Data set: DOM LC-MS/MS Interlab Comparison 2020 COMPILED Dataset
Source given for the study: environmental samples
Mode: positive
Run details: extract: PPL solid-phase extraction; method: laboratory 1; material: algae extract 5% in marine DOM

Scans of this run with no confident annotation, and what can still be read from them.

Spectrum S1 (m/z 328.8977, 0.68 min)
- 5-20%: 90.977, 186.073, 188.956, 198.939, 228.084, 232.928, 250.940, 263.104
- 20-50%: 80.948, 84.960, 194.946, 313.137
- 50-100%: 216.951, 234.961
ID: Reads as inorganic or metal-containing ion. Estimated probability 0.65.

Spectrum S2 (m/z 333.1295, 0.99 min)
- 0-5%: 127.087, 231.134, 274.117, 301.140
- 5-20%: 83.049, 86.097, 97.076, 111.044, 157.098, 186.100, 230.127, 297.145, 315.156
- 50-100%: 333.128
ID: Precursor loses C6H8O6 to 157.098. Low-mass fragments fit 157.098 C7H13N2O2+, 127.087 C6H11N2O+, 111.044 C6H7O2+, 97.076 C5H9N2+, 86.097 C5H12N+, 83.049 C5H7O+. Possible markers: 86.097 (leucine or isoleucine immonium).

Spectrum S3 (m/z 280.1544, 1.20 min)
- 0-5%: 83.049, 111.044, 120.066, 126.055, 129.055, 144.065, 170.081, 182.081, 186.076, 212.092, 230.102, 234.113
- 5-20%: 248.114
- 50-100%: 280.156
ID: Ion formula probably C15H22NO4+. Estimated probability 0.72.
Fragment ions: 280.156 = precursor | 234.113 = C13H16NO3+ (loss of C2H6O) | 212.092 = C10H14NO4+ (loss of C5H8) | 186.076 = C8H12NO4+ (loss of C7H10) | 182.081 = C9H12NO3+ (loss of C6H10O) | 170.081 = C8H12NO3+ (loss of C7H10O) | 144.065 = C6H10NO3+ (loss of C9H12O) | 129.055 = C6H9O3+ (loss of C9H13NO) | 126.055 = C6H8NO2+ (loss of C9H14O2) | 120.066 = C4H10NO3+ (loss of C11H12O) | 111.044 = C6H7O2+ (loss of C9H15NO2) | 83.049 = C5H7O+ (loss of C10H15NO3)

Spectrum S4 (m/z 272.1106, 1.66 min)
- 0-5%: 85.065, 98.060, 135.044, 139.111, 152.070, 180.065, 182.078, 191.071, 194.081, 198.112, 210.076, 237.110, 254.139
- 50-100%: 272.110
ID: The ion is C10H19NNaO6+. This ion alone may not settle the call.

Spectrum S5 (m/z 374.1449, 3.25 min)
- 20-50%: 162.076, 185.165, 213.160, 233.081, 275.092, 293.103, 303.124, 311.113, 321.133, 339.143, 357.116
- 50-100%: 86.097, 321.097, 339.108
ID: Precursor loses H2O + NH3 to 339.108. Formula candidates: C16H24NO9+, score 0.67. Assuming C16H24NO9+: fragment formulas: 339.108 C16H19O8+, 321.097 C16H17O7+, 311.113 C15H19O7+, 293.103 C15H17O6+, 275.092 C15H15O5+, 233.081 C13H13O4+, 162.076 C6H12NO4+.

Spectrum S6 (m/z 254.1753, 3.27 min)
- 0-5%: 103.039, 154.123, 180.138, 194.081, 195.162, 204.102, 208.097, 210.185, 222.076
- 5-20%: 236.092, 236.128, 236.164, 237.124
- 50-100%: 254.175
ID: Precursor loses H2O to 236.164, CO2 to 210.185. Low-mass fragments fit 154.123 C9H16NO+, 103.039 C4H7O3+.

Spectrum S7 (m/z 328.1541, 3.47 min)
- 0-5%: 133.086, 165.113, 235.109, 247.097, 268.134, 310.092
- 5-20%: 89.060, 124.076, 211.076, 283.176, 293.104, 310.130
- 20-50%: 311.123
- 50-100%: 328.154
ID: Ion formula probably C19H22NO4+.

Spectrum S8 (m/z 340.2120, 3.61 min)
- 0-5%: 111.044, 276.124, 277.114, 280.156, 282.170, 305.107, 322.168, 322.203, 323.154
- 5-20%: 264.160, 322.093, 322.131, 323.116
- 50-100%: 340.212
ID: Precursor loses H2O to 322.203. Low-mass fragments fit 111.044 C6H7O2+.

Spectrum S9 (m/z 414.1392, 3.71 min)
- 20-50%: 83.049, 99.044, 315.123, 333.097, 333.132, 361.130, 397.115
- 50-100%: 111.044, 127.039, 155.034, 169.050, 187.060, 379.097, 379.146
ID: Likely formula C18H20O10 ([M+NH4]+, ion C18H24NO10+). Estimated probability 0.89.
Fragment ions: 333.097 = C17H17O7+ (loss of CH7NO3) | 187.060 = C8H11O5+ | 169.050 = C8H9O4+ | 155.034 = C7H7O4+ | 127.039 = C6H7O3+ | 111.044 = C6H7O2+ | 99.044 = C5H7O2+ | 83.049 = C5H7O+

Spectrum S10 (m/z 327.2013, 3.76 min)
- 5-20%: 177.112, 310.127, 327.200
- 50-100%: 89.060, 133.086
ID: [M+H]+ of C14H30O8; a weak lead is heptaethylene glycol, OCCOCCOCCOCCOCCOCCOCCO or something close to it. Estimated probability 0.69.
Fragment ions: 327.200 = precursor | 177.112 = C8H17O4+ (loss of C6H14O4) | 133.086 = C6H13O3+ (loss of C8H18O5) | 89.060 = C4H9O2+
Candidates for C14H30O8 [M+H]+, with the chance of each: heptaethylene glycol, OCCOCCOCCOCCOCCOCCOCCO (14%) | none of these (86%)

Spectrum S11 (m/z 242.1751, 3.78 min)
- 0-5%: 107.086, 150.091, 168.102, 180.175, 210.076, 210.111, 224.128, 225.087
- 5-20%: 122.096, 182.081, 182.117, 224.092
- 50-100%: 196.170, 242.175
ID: Likely formula C13H23NO3 ([M+H]+, ion C13H24NO3+). Estimated probability 0.82.
Fragment ions: 242.175 = precursor | 196.170 = C12H22NO+ (loss of CH2O2) | 182.117 = C10H16NO2+ (loss of C3H8O) | 180.175 = C12H22N+ (loss of CH2O3) | 168.102 = C9H14NO2+ (loss of C4H10O) | 122.096 = C8H12N+ (loss of C5H12O3) | 107.086 = C8H11+ (loss of C5H13NO3)

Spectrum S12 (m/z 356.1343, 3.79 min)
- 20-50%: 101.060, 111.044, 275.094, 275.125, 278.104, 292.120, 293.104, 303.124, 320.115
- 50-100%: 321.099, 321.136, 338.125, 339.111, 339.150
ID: Ion formula probably C16H22NO8+. This ion alone may not settle the call.

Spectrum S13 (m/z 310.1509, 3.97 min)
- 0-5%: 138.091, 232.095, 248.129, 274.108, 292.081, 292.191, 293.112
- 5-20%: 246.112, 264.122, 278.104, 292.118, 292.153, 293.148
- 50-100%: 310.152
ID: Low-mass fragments fit 138.091 C8H12NO+.

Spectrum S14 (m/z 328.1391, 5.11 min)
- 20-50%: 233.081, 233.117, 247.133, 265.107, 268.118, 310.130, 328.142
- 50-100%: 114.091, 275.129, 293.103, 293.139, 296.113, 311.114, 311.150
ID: The ion is C15H22NO7+. Estimated probability 1.00.
Fragment ions: 328.142 = precursor | 311.114 = C15H19O7+ (loss of NH3) | 296.113 = C14H18NO6+ (loss of CH4O) | 268.118 = C13H18NO5+ (loss of C2H4O2) | 265.107 = C14H17O5+ (loss of CH5NO2) | 233.117 = C14H17O3+ (loss of CH5NO4) | 233.081 = C13H13O4+ (loss of C2H9NO3) | 114.091 = C6H12NO+

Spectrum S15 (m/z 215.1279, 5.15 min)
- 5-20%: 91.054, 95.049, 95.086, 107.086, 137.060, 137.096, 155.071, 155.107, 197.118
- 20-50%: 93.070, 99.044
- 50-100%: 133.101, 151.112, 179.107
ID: Tentatively the lipid FA 11:2;O2 (C11H18O4, [M+H]+). Estimated probability 0.58.
Fragment ions: 197.118 = C11H17O3+ (loss of H2O) | 179.107 = C11H15O2+ (loss of 2 H2O) | 155.107 = C9H15O2+ (loss of C2H4O2) | 155.071 = C8H11O3+ (loss of C3H8O) | 151.112 = C10H15O+ (loss of CH2O2 + H2O) | 137.096 = C9H13O+ (loss of C2H6O3) | 137.060 = C8H9O2+ (loss of C3H10O2) | 133.101 = C10H13+ (loss of CH6O4) | 107.086 = C8H11+ (loss of C3H8O4) | 99.044 = C5H7O2+ (loss of C6H12O2) | 95.086 = C7H11+ (loss of C4H8O4) | 95.049 = C6H7O+ (loss of C5H12O3) | 93.070 = C7H9+ (loss of C4H10O4) | 91.054 = C7H7+ (loss of C4H12O4)

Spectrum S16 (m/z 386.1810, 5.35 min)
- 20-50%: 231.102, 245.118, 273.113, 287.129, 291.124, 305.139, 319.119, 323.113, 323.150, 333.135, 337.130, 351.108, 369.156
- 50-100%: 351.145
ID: Likely formula C18H24O8 ([M+NH4]+, ion C18H28NO8+). Estimated probability 0.99.
Fragment ions: 333.135 = C18H21O6+ (loss of 2 H2O + NH3) | 323.113 = C16H19O7+ (loss of C2H9NO) | 319.119 = C17H19O6+ (loss of CH9NO2) | 305.139 = C17H21O5+ (loss of CH7NO3) | 291.124 = C16H19O5+ (loss of C2H9NO3) | 287.129 = C17H19O4+ (loss of CH9NO4) | 273.113 = C16H17O4+ (loss of C2H11NO4) | 245.118 = C15H17O3+ (loss of C3H11NO5)

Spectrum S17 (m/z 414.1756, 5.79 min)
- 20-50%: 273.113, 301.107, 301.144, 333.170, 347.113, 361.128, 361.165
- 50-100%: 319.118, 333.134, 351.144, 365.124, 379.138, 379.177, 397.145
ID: Likely formula C19H24O9 ([M+NH4]+, ion C19H28NO9+). Estimated probability 0.99.
Fragment ions: 365.124 = C18H21O8+ (loss of CH7NO) | 361.128 = C19H21O7+ (loss of 2 H2O + NH3) | 351.144 = C18H23O7+ (loss of CH5NO2) | 347.113 = C18H19O7+ (loss of CH9NO2) | 333.134 = C18H21O6+ (loss of CH7NO3) | 319.118 = C17H19O6+ (loss of C2H9NO3) | 301.144 = C18H21O4+ (loss of CH7NO5) | 301.107 = C17H17O5+ (loss of C2H11NO4) | 273.113 = C16H17O4+ (loss of C3H11NO5)

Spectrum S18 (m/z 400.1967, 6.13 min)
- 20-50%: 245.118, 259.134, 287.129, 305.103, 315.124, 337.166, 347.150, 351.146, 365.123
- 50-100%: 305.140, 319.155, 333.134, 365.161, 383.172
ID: Likely formula C19H26O8 ([M+NH4]+, ion C19H30NO8+).

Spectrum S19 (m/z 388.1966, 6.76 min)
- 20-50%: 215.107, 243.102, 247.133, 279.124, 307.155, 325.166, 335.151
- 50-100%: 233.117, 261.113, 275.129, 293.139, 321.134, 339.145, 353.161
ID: Likely formula C18H26O8 ([M+NH4]+, ion C18H30NO8+). Estimated probability 0.96.
Fragment ions: 339.145 = C17H23O7+ (loss of CH7NO) | 321.134 = C17H21O6+ (loss of CH9NO2) | 293.139 = C16H21O5+ (loss of C2H9NO3) | 279.124 = C15H19O5+ (loss of C3H11NO3) | 275.129 = C16H19O4+ (loss of C2H11NO4) | 261.113 = C15H17O4+ (loss of C3H13NO4) | 247.133 = C15H19O3+ (loss of C3H11NO5) | 243.102 = C15H15O3+ (loss of C3H15NO5)

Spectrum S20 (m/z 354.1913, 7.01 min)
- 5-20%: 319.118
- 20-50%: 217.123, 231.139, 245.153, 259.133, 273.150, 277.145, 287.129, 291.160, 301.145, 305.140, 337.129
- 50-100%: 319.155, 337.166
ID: Likely formula C18H24O6 ([M+NH4]+, ion C18H28NO6+).

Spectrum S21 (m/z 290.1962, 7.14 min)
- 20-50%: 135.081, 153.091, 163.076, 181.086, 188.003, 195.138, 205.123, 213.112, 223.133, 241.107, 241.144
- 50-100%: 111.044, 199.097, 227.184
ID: Likely formula C14H24O5 ([M+NH4]+, ion C14H28NO5+). Estimated probability 0.82.
Fragment ions: 241.144 = C13H21O4+ (loss of CH7NO) | 223.133 = C13H19O3+ (loss of CH9NO2) | 213.112 = C11H17O4+ (loss of C3H11NO) | 205.123 = C13H17O2+ (loss of CH11NO3) | 195.138 = C12H19O2+ (loss of C2H9NO3) | 153.091 = C9H13O2+ (loss of C5H15NO3) | 135.081 = C9H11O+ (loss of C5H17NO4) | 111.044 = C6H7O2+ (loss of C8H21NO3)

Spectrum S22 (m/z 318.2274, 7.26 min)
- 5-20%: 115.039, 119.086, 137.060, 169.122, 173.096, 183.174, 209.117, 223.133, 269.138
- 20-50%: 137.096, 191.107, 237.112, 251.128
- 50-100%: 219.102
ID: Ion formula probably C16H32NO5+. The call may need more than this one scan. Much of the strong signal is not assigned to this ion.

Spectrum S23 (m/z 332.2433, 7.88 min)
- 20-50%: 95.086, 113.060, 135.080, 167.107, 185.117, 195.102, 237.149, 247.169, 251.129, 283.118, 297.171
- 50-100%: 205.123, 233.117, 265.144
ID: Ion formula probably C17H34NO5+. The call may need more than this one scan. Estimated probability 0.71.
Fragment ions: 247.169 = C16H23O2+ (loss of CH11NO3) | 237.149 = C14H21O3+ (loss of C3H13NO2) | 185.117 = C10H17O3+ (loss of C7H17NO2) | 167.107 = C10H15O2+ (loss of C7H19NO3) | 135.080 = C9H11O+ (loss of C8H23NO4) | 113.060 = C6H9O2+ | 95.086 = C7H11+

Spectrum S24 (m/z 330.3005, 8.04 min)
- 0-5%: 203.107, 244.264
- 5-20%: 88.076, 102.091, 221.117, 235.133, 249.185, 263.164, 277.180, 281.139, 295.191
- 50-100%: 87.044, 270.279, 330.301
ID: Ion formula probably C19H40NO3+. Estimated probability 0.84.
Fragment ions: 330.301 = precursor | 270.279 = C17H36NO+ (loss of C2H4O2) | 244.264 = C15H34NO+ (loss of C4H6O2) | 102.091 = C5H12NO+ | 88.076 = C4H10NO+ | 87.044 = C4H7O2+

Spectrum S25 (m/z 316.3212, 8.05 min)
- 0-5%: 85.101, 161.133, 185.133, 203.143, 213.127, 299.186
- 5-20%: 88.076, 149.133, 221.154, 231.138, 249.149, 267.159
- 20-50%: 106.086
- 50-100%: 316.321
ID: The ion is C19H42NO2+.

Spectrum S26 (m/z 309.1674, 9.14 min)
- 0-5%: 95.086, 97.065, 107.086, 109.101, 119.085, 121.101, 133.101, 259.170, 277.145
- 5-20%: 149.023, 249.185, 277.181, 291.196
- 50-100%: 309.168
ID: Likely formula C15H26O5 ([M+Na]+, ion C15H26NaO5+). This ion alone may not settle the call. Estimated probability 0.92.
Fragment ions: 309.168 = precursor | 133.101 = C10H13+ (loss of C5H13NaO5) | 121.101 = C9H13+ (loss of C6H13NaO5) | 119.085 = C9H11+ (loss of C6H15NaO5) | 109.101 = C8H13+ | 107.086 = C8H11+ | 97.065 = C6H9O+ | 95.086 = C7H11+

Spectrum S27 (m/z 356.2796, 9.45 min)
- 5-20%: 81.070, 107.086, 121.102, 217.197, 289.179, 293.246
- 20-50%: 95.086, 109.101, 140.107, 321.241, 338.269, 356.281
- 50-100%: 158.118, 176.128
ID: Ion formula probably C20H38NO4+. The call may need more than this one scan. Estimated probability 0.64.
Fragment ions: 356.281 = precursor | 338.269 = C20H36NO3+ (loss of H2O) | 176.128 = C8H18NO3+ (loss of C12H20O) | 158.118 = C8H16NO2+ (loss of C12H22O2) | 121.102 = C9H13+ | 109.101 = C8H13+ | 107.086 = C8H11+ | 95.086 = C7H11+ | 81.070 = C6H9+

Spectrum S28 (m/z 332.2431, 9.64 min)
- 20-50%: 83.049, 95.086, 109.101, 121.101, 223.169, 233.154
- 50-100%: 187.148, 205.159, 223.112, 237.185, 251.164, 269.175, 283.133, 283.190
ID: Likely formula C17H30O5 ([M+NH4]+, ion C17H34NO5+). Estimated probability 0.91.
Fragment ions: 283.190 = C16H27O4+ (loss of CH7NO) | 269.175 = C15H25O4+ (loss of C2H9NO) | 251.164 = C15H23O3+ (loss of C2H11NO2) | 237.185 = C15H25O2+ (loss of C2H9NO3) | 233.154 = C15H21O2+ (loss of C2H13NO3) | 223.169 = C14H23O2+ (loss of C3H11NO3) | 205.159 = C14H21O+ (loss of C3H13NO4) | 187.148 = C14H19+ (loss of C3H15NO5) | 121.101 = C9H13+ | 109.101 = C8H13+ | 95.086 = C7H11+ | 83.049 = C5H7O+

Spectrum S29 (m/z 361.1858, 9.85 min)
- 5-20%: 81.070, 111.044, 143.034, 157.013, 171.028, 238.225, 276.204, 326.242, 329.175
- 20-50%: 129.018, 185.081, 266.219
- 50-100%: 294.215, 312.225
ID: Low-mass fragments fit 157.013 C6H5O5+, 143.034 C6H7O4+, 129.018 C5H5O4+, 111.044 C6H7O2+, 81.070 C6H9+.
